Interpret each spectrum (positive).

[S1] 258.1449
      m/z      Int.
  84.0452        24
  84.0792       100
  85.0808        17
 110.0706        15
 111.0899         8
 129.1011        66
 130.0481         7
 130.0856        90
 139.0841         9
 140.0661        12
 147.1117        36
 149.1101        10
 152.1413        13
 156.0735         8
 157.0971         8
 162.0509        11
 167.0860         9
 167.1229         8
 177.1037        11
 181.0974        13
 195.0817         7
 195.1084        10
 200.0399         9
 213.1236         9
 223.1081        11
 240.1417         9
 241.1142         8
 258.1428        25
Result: Ion C11H20N3O4+, likely [M+H]+ of C11H19N3O4; structure open. Class: Carboxylic acids and derivatives. (p = 0.84). Retention 17 s.
Annotated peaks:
- 84.0452 C4H6NO+
- 84.0792 C5H10N+
- 110.0706 C5H8N3+
- 111.0899 C6H11N2+
- 129.1011 C6H13N2O+
- 130.0481 C5H8NO3+
- 130.0856 C6H12NO2+
- 147.1117 C6H15N2O2+
- 152.1413 C10H18N+
- 157.0971 C7H13N2O2+
- 162.0509 C4H8N3O4+
- 181.0974 C9H13N2O2+
- 213.1236 C10H17N2O3+
- 223.1081 C11H15N2O3+
- 258.1428 C11H20N3O4+ (precursor)

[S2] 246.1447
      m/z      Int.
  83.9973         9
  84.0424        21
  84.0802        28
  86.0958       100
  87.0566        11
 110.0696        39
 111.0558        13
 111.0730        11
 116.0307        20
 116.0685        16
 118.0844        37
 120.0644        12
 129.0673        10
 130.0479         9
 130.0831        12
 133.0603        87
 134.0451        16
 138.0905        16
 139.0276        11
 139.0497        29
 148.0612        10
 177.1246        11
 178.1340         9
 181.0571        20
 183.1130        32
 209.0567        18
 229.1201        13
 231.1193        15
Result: Ion C10H20N3O4+, likely [M+H]+ of C10H19N3O4; structure open. Class: Carboxylic acids and derivatives. (p = 0.75). Retention 19 s.
Annotated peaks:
- 84.0802 C5H10N+
- 86.0958 C5H12N+
- 110.0696 C5H8N3+
- 111.0558 C5H7N2O+
- 118.0844 C5H12NO2+
- 120.0644 C4H10NO3+
- 130.0479 C5H8NO3+
- 133.0603 C4H9N2O3+
- 134.0451 C4H8NO4+
- 138.0905 C8H12NO+
- 183.1130 C9H15N2O2+
Candidates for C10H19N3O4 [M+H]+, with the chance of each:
- leucylasparagine, CC(C)CC(N)C(=O)NC(CC(N)=O)C(=O)O (14%)
- Ile-Asn, CCC(C)C(N)C(=O)NC(CC(N)=O)C(=O)O (10%)
- not listed (76%)

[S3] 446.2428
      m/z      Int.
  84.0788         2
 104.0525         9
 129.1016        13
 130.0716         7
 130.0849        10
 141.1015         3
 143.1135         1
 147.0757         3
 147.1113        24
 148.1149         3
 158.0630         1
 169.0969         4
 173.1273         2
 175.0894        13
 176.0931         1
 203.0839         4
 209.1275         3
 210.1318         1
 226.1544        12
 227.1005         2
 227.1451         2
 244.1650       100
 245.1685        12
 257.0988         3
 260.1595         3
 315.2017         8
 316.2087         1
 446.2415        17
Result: Ion C19H36N5O5S+, likely [M+H]+ of C19H35N5O5S; structure open. Class: Polypeptides. This scan alone may not settle the call. (p = 0.93). Retention 19 s.
Annotated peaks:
- 104.0525 C4H10NS+
- 129.1016 C6H13N2O+
- 130.0849 C6H12NO2+
- 147.1113 C6H15N2O2+
- 175.0894 C7H15N2OS+
- 226.1544 C11H20N3O2+
- 244.1650 C11H22N3O3+
- 315.2017 C14H27N4O4+
- 446.2415 C19H36N5O5S+ (precursor)
Candidates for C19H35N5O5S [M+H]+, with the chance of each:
- CSCCC(N)C(=O)NC(C)C(=O)N1CCCC1C(=O)NC(CCCCN)C(=O)O (in silico) (21%)
- not listed (79%)

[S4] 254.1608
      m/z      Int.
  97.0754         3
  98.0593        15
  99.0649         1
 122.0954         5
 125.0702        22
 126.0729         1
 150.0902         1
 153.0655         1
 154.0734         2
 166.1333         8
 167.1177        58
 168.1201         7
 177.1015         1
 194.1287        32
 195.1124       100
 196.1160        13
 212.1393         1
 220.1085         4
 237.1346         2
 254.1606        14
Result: [M+H]+ of C11H19N5O2; a weak lead is Verpacamide A, NC(N)=NCCCC1NC(=O)C2CCCN2C1=O or something close to it. Class: Carboxylic acids and derivatives. (p = 0.67). Retention 24 s.
Annotated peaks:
- 98.0593 C5H8NO+
- 122.0954 C8H12N+
- 125.0702 C6H9N2O+
- 166.1333 C9H16N3+
- 167.1177 C9H15N2O+
- 194.1287 C10H16N3O+
- 195.1124 C10H15N2O2+
- 254.1606 C11H20N5O2+ (precursor)
Candidates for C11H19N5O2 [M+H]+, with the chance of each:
- Verpacamide A, NC(N)=NCCCC1NC(=O)C2CCCN2C1=O (67%)
- not listed (33%)

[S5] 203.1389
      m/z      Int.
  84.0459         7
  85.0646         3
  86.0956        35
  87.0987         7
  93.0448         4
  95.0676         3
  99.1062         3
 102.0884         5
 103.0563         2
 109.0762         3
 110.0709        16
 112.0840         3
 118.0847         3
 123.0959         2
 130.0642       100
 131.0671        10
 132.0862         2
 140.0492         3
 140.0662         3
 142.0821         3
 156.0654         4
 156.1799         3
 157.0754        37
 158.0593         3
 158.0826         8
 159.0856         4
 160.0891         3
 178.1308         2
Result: Tentative composition C9H19N2O3+. This scan alone may not settle the call. Much of the strong signal is not assigned to this ion. Retention 24 s.

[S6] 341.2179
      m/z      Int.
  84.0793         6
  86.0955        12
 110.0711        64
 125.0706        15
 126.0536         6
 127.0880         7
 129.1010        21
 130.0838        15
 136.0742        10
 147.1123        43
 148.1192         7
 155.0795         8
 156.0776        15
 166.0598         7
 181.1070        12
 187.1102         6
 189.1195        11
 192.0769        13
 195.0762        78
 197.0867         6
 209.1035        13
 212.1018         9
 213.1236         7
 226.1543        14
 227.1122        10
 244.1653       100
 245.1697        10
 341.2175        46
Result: [M+H]+ of C16H28N4O4; probably prolylprolyllysine, NCCCCC(NC(=O)C1CCCN1C(=O)C1CCCN1)C(=O)O or a near isomer. Class: Polypeptides. (p = 0.76). Retention 25 s.
Annotated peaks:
- 84.0793 C5H10N+
- 86.0955 C5H12N+
- 110.0711 C5H8N3+
- 125.0706 C6H9N2O+
- 126.0536 C6H8NO2+
- 129.1010 C6H13N2O+
- 136.0742 C8H10NO+
- 147.1123 C6H15N2O2+
- 155.0795 C7H11N2O2+
- 166.0598 C7H8N3O2+
- 181.1070 C8H13N4O+
- 187.1102 C13H15O+
- 195.0762 C9H11N2O3+
- 212.1018 C9H14N3O3+
- 213.1236 C10H17N2O3+
- 226.1543 C11H20N3O2+
- 227.1122 C9H15N4O3+
- 244.1653 C11H22N3O3+
- 341.2175 C16H29N4O4+ (precursor)
Candidates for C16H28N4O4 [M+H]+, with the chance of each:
- prolylprolyllysine, NCCCCC(NC(=O)C1CCCN1C(=O)C1CCCN1)C(=O)O (25%)
- not listed (75%)

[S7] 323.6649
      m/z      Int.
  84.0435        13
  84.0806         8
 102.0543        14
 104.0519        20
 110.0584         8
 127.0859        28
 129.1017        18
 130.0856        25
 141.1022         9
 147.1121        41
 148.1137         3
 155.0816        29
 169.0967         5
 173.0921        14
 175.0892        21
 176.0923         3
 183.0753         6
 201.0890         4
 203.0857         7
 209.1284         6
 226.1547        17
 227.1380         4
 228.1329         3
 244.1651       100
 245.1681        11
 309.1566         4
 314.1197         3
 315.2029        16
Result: Low-mass fragments fit 102.0543 C4H8NO2+, 84.0806 C5H10N+. No formula scored well. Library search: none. Retention 28 s.

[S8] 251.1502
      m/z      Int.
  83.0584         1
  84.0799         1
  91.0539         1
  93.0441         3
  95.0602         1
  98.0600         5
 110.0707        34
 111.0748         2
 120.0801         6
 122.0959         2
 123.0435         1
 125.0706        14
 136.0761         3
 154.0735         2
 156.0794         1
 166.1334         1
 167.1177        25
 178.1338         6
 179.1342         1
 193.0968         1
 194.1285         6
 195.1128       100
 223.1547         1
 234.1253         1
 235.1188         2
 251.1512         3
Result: Composition C12H19N4O2+; not identified further. Class: Carboxylic acids and derivatives. This scan alone may not settle the call. (p = 0.95). Retention 28 s.
Annotated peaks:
- 98.0600 C5H8NO+
- 110.0707 C5H8N3+
- 120.0801 C8H10N+
- 125.0706 C6H9N2O+
- 167.1177 C9H15N2O+
- 178.1338 C10H16N3+
- 194.1285 C10H16N3O+
- 195.1128 C10H15N2O2+
- 251.1512 C12H19N4O2+ (precursor)

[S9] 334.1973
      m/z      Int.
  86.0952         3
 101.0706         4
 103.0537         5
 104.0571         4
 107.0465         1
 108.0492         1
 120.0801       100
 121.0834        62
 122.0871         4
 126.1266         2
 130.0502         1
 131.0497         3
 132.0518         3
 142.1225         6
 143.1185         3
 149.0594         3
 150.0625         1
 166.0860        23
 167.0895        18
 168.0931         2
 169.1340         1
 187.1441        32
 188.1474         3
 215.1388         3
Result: Ion C14H28N3O6+, likely [M+H]+ of C14H27N3O6; structure open. This scan alone may not settle the call. (p = 0.87). Retention 31 s.
Annotated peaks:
- 103.0537 C8H7+
- 120.0801 C8H10N+
- 142.1225 C8H16NO+
- 166.0860 C9H12NO2+
- 167.0895 C6H15O5+
- 187.1441 C9H19N2O2+

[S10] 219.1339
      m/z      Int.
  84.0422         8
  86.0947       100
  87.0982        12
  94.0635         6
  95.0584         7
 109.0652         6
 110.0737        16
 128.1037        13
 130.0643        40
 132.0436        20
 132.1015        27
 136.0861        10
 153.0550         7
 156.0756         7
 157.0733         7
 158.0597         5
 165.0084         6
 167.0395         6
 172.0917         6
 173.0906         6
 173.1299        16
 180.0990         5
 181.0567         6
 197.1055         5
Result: Ion C9H19N2O4+, likely [M+H]+ of C9H18N2O4; structure open. Class: Carboxylic acids and derivatives. This scan alone may not settle the call. (p = 0.93). Retention 32 s.
Annotated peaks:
- 86.0947 C5H12N+
- 94.0635 C6H8N+
- 109.0652 C7H9O+
- 130.0643 C9H8N+
- 132.1015 C6H14NO2+
- 173.0906 C7H13N2O3+

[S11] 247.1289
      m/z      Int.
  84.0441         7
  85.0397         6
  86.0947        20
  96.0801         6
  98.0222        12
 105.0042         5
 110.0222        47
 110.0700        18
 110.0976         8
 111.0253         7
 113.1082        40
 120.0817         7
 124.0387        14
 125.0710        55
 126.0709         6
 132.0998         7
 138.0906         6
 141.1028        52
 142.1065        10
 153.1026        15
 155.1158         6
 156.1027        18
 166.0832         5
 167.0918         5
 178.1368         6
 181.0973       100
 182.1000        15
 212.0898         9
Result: [M+H]+ of C10H18N2O5; a weak lead is aspartylleucine, CC(C)CC(NC(=O)C(N)CC(=O)O)C(=O)O or something close to it. Class: Carboxylic acids and derivatives. (p = 0.54). Retention 35 s.
Annotated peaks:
- 84.0441 C4H6NO+
- 85.0397 C3H5N2O+
- 86.0947 C5H12N+
- 96.0801 C6H10N+
- 98.0222 C4H4NO2+
- 110.0222 C5H4NO2+
- 124.0387 C6H6NO2+
- 125.0710 C6H9N2O+
- 138.0906 C8H12NO+
- 141.1028 C7H13N2O+
- 153.1026 C8H13N2O+
- 155.1158 C8H15N2O+
- 167.0918 C6H15O5+
- 181.0973 C9H13N2O2+
- 212.0898 C10H14NO4+

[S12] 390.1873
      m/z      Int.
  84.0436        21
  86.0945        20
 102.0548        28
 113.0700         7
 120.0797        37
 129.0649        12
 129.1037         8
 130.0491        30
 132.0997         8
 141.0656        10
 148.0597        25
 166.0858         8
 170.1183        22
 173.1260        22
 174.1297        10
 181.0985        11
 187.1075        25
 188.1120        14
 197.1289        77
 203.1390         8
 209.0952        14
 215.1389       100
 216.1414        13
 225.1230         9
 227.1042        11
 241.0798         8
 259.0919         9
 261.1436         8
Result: [M+H]+ of C16H27N3O8; a weak lead is Glu-Leu-Glu, CC(C)CC(NC(=O)C(N)CCC(=O)O)C(=O)NC(CCC(=O)O)C(=O)O or something close to it. (p = 0.51). Retention 36 s.
Annotated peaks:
- 84.0436 C4H6NO+
- 102.0548 C4H8NO2+
- 113.0700 C5H9N2O+
- 120.0797 C8H10N+
- 129.0649 C5H9N2O2+
- 130.0491 C5H8NO3+
- 141.0656 C6H9N2O2+
- 148.0597 C5H10NO4+
- 166.0858 C9H12NO2+
- 173.1260 C8H17N2O2+
- 187.1075 C8H15N2O3+
- 197.1289 C10H17N2O2+
- 203.1390 C9H19N2O3+
- 209.0952 C15H13O+
- 215.1389 C10H19N2O3+
- 225.1230 C11H17N2O3+
- 241.0798 C10H13N2O5+
- 259.0919 C10H15N2O6+
- 261.1436 C11H21N2O5+
Candidates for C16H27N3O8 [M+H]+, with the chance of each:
- Glu-Leu-Glu, CC(C)CC(NC(=O)C(N)CCC(=O)O)C(=O)NC(CCC(=O)O)C(=O)O (14%)
- not listed (86%)

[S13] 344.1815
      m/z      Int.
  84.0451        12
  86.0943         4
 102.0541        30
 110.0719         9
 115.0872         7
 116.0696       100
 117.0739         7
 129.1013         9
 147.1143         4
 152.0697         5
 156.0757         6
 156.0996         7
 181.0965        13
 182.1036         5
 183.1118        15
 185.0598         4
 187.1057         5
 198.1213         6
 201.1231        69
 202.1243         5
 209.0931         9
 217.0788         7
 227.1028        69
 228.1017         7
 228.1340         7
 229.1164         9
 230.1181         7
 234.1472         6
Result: [M+H]+ of C15H25N3O6; a weak lead is Glu-Val-Pro, CC(C)C(NC(=O)C(N)CCC(=O)O)C(=O)N1CCCC1C(=O)O or something close to it. Class: Carboxylic acids and derivatives. (p = 0.53). Retention 37 s.
Annotated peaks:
- 84.0451 C4H6NO+
- 102.0541 C4H8NO2+
- 115.0872 C5H11N2O+
- 116.0696 C5H10NO2+
- 129.1013 C6H13N2O+
- 152.0697 C8H10NO2+
- 156.0757 C6H10N3O2+
- 181.0965 C9H13N2O2+
- 183.1118 C9H15N2O2+
- 185.0598 C12H9O2+
- 187.1057 C8H15N2O3+
- 198.1213 C9H16N3O2+
- 201.1231 C9H17N2O3+
- 227.1028 C10H15N2O4+
- 228.1017 C14H14NO2+
- 228.1340 C10H18N3O3+
- 229.1164 C10H17N2O4+
- 230.1181 C14H16NO2+
- 234.1472 C14H20NO2+
Candidates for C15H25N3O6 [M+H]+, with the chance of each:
- Glu-Val-Pro, CC(C)C(NC(=O)C(N)CCC(=O)O)C(=O)N1CCCC1C(=O)O (53%)
- not listed (47%)

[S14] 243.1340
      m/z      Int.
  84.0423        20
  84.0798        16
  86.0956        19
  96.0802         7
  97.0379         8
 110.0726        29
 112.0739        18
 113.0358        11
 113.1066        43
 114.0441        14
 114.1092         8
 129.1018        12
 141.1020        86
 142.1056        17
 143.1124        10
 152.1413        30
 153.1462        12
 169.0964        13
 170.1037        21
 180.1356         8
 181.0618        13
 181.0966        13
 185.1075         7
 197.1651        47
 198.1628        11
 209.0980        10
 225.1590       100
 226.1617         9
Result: Tentative composition C11H19N2O4+. (p = 0.59). Retention 40 s.
Annotated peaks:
- 84.0798 C5H10N+
- 86.0956 C5H12N+
- 96.0802 C6H10N+
- 97.0379 C4H5N2O+
- 112.0739 C6H10NO+
- 113.1066 C6H13N2+
- 129.1018 C6H13N2O+
- 141.1020 C7H13N2O+
- 152.1413 C10H18N+
- 169.0964 C8H13N2O2+
- 181.0966 C9H13N2O2+

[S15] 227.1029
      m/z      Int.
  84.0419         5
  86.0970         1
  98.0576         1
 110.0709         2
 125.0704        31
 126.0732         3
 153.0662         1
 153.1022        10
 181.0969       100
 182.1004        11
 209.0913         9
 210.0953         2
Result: [M+H]+ of C10H14N2O4; a weak lead is Cyclo(Pro-Glu), O=C(O)CCC1NC(=O)C2CCCN2C1=O or something close to it. Class: Carboxylic acids and derivatives. (p = 0.54). Retention 40 s.
Annotated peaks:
- 125.0704 C6H9N2O+
- 153.1022 C8H13N2O+
- 181.0969 C9H13N2O2+
- 209.0913 C10H13N2O3+
Candidates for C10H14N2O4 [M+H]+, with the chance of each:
- Cyclo(Pro-Glu), O=C(O)CCC1NC(=O)C2CCCN2C1=O (54%)
- CC(C(=O)O)N1CC(=O)N2CCCC2C1=O (4%)
- not listed (42%)

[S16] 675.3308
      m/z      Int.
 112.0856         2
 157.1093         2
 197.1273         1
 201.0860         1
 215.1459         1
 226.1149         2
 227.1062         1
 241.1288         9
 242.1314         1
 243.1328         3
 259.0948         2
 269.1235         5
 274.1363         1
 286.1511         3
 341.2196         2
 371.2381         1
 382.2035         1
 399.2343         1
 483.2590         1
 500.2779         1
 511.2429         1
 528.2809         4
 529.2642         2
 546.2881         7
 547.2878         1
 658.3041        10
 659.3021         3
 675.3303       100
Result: Ion C27H47N8O12+, likely [M+H]+ of C27H46N8O12; structure open. (p = 0.86). Retention 40 s.
Annotated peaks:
- 112.0856 C5H10N3+
- 197.1273 C10H17N2O2+
- 227.1062 C15H15O2+
- 658.3041 C27H44N7O12+
- 675.3303 C27H47N8O12+ (precursor)
Candidates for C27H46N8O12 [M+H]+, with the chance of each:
- CC(C)CC(NC(=O)C(CCC(=O)O)NC(=O)C(N)CCCN=C(N)N)C(=O)NC(CCC(=O)O)C(=O)NC(CCC(=O)O)C(=O)O (16%)
- CCC(C)C(NC(=O)C(CCC(=O)O)NC(=O)C(N)CCCNC(=N)N)C(=O)NC(CCC(=O)O)C(=O)NC(CCC(=O)O)C(=O)O (in silico) (5%)
- not listed (79%)

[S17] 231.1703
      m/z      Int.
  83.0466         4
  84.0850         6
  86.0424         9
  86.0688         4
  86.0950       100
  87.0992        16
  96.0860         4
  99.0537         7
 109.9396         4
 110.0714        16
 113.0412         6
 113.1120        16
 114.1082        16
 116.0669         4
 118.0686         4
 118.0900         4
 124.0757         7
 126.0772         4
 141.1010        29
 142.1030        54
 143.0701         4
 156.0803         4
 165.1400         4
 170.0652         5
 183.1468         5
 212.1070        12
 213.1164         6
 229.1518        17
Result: Ion C11H23N2O3+, likely [M+H]+ of C11H22N2O3; structure open. Class: Carboxylic acids and derivatives. (p = 0.84). Retention 44 s.
Annotated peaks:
- 86.0950 C5H12N+
- 99.0537 C4H7N2O+
- 124.0757 C7H10NO+
- 141.1010 C7H13N2O+
- 143.0701 C7H11O3+
- 183.1468 C10H19N2O+

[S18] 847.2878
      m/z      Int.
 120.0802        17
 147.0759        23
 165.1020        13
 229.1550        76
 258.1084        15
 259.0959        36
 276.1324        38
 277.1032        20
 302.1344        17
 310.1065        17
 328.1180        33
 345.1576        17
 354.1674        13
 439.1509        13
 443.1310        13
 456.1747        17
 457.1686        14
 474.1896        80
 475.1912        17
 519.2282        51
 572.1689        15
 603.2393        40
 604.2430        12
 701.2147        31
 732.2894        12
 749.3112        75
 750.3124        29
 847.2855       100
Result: Ion C32H48N8O17P+, likely [M+H]+ of C32H47N8O17P; structure open. (p = 0.76). Retention 48 s.
Annotated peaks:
- 120.0802 C8H10N+
- 147.0759 C5H11N2O3+
- 749.3112 C32H45N8O13+
- 847.2855 C32H48N8O17P+ (precursor)
Candidates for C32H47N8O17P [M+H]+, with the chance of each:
- NC(=O)CCC(NC(=O)C(CCC(=O)O)NC(=O)C(CCC(=O)O)NC(=O)C(COP(=O)(O)O)NC(=O)C(CCC(N)=O)NC(=O)C(N)Cc1ccccc1)C(=O)O (in silico) (13%)
- not listed (87%)

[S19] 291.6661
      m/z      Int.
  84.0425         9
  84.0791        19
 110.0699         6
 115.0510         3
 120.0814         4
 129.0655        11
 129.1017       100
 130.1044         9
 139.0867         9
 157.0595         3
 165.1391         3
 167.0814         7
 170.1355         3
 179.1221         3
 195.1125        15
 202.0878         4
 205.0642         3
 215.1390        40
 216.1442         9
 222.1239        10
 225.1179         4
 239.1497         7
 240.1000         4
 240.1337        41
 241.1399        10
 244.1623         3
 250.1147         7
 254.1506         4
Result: Low-mass fragments fit 84.0791 C5H10N+. No formula scored well. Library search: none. Retention 49 s.

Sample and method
Species: Staphylococcus aureus
MS platform: impact
Study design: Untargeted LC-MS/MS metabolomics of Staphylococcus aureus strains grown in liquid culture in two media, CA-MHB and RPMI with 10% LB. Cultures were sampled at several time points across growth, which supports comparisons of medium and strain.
Strain: LAC
Method: positive polarity, MS2
Medium: CA-MHB
Time: 2.5 h
Study: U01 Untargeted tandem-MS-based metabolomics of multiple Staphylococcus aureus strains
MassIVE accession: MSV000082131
